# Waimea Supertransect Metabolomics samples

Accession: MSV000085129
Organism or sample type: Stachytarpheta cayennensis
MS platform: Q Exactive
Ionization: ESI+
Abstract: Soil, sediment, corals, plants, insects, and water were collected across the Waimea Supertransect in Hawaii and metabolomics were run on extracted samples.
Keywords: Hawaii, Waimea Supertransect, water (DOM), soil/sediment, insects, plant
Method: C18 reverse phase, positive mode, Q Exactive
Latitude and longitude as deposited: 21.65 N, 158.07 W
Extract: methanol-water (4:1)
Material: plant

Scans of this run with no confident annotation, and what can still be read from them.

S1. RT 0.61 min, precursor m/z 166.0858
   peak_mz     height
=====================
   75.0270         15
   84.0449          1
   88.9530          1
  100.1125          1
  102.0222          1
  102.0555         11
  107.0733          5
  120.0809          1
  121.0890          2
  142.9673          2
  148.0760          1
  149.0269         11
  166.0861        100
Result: No formula scored well. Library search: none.

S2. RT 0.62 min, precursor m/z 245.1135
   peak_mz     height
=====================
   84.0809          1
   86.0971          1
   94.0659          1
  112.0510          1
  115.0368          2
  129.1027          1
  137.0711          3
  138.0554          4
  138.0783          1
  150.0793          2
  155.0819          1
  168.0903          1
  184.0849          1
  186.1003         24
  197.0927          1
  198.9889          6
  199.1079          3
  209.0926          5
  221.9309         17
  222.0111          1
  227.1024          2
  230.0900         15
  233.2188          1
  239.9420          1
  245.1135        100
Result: Neutral losses: 2 H2O to 209.0926, CH2O2 to 199.1079. Likely Palythine, COC1=C(NCC(=O)O)CC(O)(CO)CC1=N (C10H16N2O5, [M+H]+).
Candidates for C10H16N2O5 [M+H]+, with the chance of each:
- Palythine, COC1=C(NCC(=O)O)CC(O)(CO)CC1=N, p=0.75
- not listed, p=0.25

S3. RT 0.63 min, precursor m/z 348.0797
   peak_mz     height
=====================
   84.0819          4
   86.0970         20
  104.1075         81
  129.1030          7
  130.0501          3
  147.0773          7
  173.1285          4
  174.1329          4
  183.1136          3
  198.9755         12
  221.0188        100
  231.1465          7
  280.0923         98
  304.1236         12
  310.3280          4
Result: No formula scored well. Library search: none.

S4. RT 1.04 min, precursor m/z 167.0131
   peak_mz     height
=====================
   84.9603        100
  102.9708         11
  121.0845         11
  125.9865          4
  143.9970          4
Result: Reads as inorganic or metal-containing ion.

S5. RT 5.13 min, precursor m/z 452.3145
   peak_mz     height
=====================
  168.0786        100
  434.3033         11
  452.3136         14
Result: Tentative composition C22H47NO6P+.

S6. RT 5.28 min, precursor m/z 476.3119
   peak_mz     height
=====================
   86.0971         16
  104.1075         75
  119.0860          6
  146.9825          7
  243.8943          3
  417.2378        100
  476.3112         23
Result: Ion formula C22H48NNaO6P+; adduct and structure open.

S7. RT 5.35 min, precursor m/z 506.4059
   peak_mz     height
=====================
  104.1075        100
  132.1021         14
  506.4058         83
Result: Candidate ion formulas, none certain: C27H56NO7+ (score 0.84, explains 82%). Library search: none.

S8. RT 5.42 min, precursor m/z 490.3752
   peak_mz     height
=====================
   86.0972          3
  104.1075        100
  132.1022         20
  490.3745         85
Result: [M+H]+ of C26H51NO7; probably LDGCC 16:0, CCCCCCCCCCCCCCCC(=O)OCC(O)COC(OCC[N+](C)(C)C)C(=O)[O-] or a near isomer.
Candidates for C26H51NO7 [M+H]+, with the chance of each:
- LDGCC 16:0, CCCCCCCCCCCCCCCC(=O)OCC(O)COC(OCC[N+](C)(C)C)C(=O)[O-], p=0.84
- not listed, p=0.16
